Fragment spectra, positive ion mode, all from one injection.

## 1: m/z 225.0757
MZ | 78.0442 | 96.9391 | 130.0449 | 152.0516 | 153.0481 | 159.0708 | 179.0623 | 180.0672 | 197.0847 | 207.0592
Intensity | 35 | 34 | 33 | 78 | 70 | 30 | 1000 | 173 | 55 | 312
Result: Ion formula probably C12H9N4O+. Some main peaks are unassigned, so the spectrum may be mixed. Elutes at 3.0 min.

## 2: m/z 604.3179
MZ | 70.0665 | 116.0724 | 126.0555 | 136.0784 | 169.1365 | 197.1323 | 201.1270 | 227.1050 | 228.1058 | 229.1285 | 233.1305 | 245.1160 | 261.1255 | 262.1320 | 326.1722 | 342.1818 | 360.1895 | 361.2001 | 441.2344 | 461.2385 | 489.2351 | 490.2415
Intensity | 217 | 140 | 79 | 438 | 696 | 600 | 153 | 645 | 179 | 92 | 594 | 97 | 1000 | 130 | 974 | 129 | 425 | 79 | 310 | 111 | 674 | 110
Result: [M+H]+ of C29H42N6O8; a weak lead is CC(C)C(N)C(=O)N1CCCC1C(=O)NC(Cc1ccc(O)cc1)C(=O)N1CCCC1C(=O)NC(CCC(N)=O)C(=O)O or something close to it. The selected precursor is its M+1 isotope peak. Elutes at 2.4 min.

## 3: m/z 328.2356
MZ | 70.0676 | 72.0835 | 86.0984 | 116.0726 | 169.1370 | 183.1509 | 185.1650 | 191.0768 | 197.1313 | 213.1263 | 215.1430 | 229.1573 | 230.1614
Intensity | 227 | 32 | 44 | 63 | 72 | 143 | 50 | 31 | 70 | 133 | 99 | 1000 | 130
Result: Ion formula probably C14H34NO7+. The call may need more than this one scan. Some main peaks are unassigned, so the spectrum may be mixed. Elutes at 2.2 min.

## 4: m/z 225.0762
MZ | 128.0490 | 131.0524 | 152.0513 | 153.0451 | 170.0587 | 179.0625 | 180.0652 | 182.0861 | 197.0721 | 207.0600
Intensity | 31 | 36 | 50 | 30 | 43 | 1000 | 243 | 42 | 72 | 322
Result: Ion formula probably C12H9N4O+. Some main peaks are unassigned, so the spectrum may be mixed. Elutes at 3.2 min.

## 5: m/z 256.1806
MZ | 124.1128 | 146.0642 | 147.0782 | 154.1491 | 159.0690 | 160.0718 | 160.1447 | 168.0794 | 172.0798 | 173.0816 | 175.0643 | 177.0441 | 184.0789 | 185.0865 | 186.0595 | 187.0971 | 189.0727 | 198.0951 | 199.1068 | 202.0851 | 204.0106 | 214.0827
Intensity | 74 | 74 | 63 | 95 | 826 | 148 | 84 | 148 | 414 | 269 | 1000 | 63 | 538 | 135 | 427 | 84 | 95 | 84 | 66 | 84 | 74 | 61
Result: Reads as calcium adduct ion (CaC12H28N2O+). This scan alone may not settle the call. Elutes at 4.2 min.

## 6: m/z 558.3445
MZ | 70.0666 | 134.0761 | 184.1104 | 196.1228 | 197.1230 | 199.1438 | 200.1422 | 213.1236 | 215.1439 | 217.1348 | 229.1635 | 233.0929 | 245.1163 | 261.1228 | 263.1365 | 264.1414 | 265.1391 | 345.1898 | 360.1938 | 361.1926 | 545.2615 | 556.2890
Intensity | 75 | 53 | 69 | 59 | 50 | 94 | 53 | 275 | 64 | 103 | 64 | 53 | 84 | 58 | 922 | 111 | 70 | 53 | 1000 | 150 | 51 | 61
assignment | C4H8N+ | - | C13H14N+ | - | - | C10H19N2O2+ | C14H18N+ | C10H17N2O3+ | C15H19O+ | C13H17N2O+ | C10H21N4O2+ | C12H13N2O3+ | - | C14H17N2O3+ | - | - | - | - | C19H26N3O4+ (C9H18N4O lost) | - | - | -
Result: Ion formula probably C28H44N7O5+. This ion alone may not settle the call. Elutes at 2.9 min.

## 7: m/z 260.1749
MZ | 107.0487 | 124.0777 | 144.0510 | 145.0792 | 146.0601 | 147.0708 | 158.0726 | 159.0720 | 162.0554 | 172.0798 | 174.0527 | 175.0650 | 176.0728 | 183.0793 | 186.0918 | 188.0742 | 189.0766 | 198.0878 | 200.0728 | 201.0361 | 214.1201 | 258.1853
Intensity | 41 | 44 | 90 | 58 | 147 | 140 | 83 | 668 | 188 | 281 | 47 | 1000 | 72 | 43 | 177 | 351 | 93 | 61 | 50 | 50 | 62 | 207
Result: Reads as calcium adduct ion (CaC15H26N+). Elutes at 3.8 min.

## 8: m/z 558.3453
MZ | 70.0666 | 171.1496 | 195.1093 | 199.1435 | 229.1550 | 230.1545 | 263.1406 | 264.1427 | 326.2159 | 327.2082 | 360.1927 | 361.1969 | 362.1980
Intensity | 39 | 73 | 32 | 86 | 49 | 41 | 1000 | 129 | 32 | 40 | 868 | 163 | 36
assignment | - | C9H19N2O+ | - | C10H19N2O2+ | C11H21N2O3+ | C15H20NO+ | - | - | - | - | C19H26N3O4+ (C9H18N4O lost) | - | -
Result: Ion formula probably C28H44N7O5+. This ion alone may not settle the call. Elutes at 2.7 min.

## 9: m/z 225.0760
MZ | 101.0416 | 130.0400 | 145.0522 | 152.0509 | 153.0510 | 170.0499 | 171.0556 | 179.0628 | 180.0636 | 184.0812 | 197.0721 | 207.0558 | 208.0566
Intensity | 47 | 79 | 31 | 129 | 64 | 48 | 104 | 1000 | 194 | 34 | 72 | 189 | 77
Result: Ion formula probably C12H9N4O+. Some main peaks are unassigned, so the spectrum may be mixed. Elutes at 3.3 min.

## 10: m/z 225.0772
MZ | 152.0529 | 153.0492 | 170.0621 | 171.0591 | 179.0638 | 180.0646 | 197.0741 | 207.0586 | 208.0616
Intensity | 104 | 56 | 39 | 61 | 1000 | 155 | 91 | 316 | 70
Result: Ion formula probably C11H13O5+. This scan alone may not settle the call. Some main peaks are unassigned, so the spectrum may be mixed. Elutes at 3.5 min.

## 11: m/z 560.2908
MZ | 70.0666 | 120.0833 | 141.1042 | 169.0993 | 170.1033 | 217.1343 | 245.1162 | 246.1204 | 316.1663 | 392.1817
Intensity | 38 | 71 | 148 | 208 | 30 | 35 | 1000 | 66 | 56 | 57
assignment | - | - | - | C13H13+ | - | - | C15H17O3+ | - | - | -
Result: Ion C24H42N5O10+, likely [M+H]+ of C24H41N5O10; structure open. Likely class: Polypeptides. This scan alone may not settle the call. Elutes at 2.4 min.
Possible structures for C24H41N5O10 [M+H]+ (probability): 10% CCC(C)C(NC(=O)C(CCC(=O)O)NC(=O)C(N)C(C)O)C(=O)N1CCCC1C(=O)NC(C(=O)O)C(C)O (in silico); 6% CC(C)CC(NC(=O)C(CCC(=O)O)NC(=O)C(N)C(C)O)C(=O)N1CCCC1C(=O)NC(C(=O)O)C(C)O (in silico); 84% something else

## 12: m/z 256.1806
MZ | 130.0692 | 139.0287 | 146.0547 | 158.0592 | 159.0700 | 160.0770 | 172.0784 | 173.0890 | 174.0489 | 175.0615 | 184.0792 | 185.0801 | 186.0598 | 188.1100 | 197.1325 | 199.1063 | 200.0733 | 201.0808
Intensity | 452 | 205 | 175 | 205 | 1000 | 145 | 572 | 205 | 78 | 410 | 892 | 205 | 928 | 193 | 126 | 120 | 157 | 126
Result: Reads as calcium adduct ion (CaC12H28N2O+). This scan alone may not settle the call. Elutes at 4.1 min.

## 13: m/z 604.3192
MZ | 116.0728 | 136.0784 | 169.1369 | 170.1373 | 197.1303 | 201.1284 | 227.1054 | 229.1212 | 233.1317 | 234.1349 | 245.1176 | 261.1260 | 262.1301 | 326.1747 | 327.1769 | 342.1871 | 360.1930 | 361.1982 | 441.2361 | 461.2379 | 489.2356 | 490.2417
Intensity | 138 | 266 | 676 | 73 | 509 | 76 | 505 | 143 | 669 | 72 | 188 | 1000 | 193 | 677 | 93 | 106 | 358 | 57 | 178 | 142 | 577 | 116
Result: [M+H]+ of C29H42N6O8; probably CC(C)C(N)C(=O)N1CCCC1C(=O)NC(Cc1ccc(O)cc1)C(=O)N1CCCC1C(=O)NC(CCC(N)=O)C(=O)O or a near isomer. Likely class: Polypeptides. The selected precursor is its M+1 isotope peak. Elutes at 2.3 min.

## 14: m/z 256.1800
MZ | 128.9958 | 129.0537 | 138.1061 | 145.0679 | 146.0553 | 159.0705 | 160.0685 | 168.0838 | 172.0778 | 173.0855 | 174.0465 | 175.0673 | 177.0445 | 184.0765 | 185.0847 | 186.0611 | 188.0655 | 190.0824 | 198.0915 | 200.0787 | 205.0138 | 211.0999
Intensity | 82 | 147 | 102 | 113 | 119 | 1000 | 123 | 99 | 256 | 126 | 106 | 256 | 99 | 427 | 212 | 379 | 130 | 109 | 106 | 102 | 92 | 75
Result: Reads as calcium adduct ion (CaC12H28N2O+). This scan alone may not settle the call. Elutes at 4.1 min.

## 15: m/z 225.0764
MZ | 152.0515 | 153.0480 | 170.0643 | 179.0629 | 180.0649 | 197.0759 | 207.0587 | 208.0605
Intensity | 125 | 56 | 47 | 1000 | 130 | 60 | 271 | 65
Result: Ion formula probably C12H9N4O+. Some main peaks are unassigned, so the spectrum may be mixed. Elutes at 3.4 min.

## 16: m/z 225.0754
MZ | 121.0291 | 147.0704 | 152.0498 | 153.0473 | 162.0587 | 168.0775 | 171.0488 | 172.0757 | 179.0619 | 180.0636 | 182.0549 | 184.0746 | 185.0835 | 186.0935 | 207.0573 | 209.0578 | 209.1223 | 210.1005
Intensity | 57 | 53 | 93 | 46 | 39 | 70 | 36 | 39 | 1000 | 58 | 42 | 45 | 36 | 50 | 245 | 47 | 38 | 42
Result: Ion formula probably C12H9N4O+. Elutes at 3.5 min.

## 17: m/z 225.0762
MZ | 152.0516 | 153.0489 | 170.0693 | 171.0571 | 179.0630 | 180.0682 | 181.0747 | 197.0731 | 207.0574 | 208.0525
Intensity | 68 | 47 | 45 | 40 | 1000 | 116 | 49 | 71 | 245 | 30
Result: Ion formula probably C12H9N4O+. Some main peaks are unassigned, so the spectrum may be mixed. Elutes at 2.9 min.

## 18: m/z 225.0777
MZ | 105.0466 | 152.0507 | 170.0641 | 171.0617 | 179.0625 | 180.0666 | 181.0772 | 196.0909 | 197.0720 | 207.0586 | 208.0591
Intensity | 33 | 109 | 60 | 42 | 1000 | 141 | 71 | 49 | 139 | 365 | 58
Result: Ion formula probably C12H9N4O+. Some main peaks are unassigned, so the spectrum may be mixed. Elutes at 3.1 min.

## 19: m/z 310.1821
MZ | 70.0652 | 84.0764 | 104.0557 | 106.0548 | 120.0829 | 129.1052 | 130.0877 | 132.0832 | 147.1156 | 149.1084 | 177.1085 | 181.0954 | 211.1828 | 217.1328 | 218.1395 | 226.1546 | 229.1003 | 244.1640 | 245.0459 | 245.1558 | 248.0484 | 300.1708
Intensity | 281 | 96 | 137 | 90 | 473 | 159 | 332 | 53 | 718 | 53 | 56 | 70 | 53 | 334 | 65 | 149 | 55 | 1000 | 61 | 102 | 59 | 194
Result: Ion formula probably C20H24NO2+. The call may need more than this one scan. Some main peaks are unassigned, so the spectrum may be mixed. Elutes at 2.4 min.

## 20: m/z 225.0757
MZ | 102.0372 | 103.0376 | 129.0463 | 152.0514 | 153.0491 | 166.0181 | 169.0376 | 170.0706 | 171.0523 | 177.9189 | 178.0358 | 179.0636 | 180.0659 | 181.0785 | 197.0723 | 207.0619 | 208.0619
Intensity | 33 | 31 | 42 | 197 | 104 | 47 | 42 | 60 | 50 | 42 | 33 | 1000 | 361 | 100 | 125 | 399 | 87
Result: Ion formula probably C12H9N4O+. This scan alone may not settle the call. Some main peaks are unassigned, so the spectrum may be mixed. Elutes at 3.2 min.

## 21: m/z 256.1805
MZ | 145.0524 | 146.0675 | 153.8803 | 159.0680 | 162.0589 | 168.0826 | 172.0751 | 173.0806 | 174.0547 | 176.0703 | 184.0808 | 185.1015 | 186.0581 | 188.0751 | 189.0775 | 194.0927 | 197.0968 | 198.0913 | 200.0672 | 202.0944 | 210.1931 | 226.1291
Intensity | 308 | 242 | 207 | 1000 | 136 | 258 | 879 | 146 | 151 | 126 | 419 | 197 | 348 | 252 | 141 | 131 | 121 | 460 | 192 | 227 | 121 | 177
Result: Reads as calcium adduct ion (CaC12H28N2O+). This scan alone may not settle the call. Elutes at 4.1 min.

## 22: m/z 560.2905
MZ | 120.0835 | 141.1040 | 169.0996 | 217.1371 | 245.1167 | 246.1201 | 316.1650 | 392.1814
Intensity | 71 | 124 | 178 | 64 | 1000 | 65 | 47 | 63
assignment | - | C7H13N2O+ | C13H13+ | - | C15H17O3+ | - | C12H22N5O5+ | -
Result: Ion C24H42N5O10+, likely [M+H]+ of C24H41N5O10; structure open. This scan alone may not settle the call. Elutes at 2.4 min.
Possible structures for C24H41N5O10 [M+H]+ (probability): 10% CCC(C)C(NC(=O)C(CCC(=O)O)NC(=O)C(N)C(C)O)C(=O)N1CCCC1C(=O)NC(C(=O)O)C(C)O (in silico); 6% CC(C)CC(NC(=O)C(CCC(=O)O)NC(=O)C(N)C(C)O)C(=O)N1CCCC1C(=O)NC(C(=O)O)C(C)O (in silico); 84% something else

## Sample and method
Source: Pseudomonas aeruginosa
MS platform: microTOF LC
Strain: PA14
Genotype: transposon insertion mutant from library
Extract: ethyl acetate/methanol
Study: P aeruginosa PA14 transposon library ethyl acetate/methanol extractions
Keywords: proteomics
MassIVE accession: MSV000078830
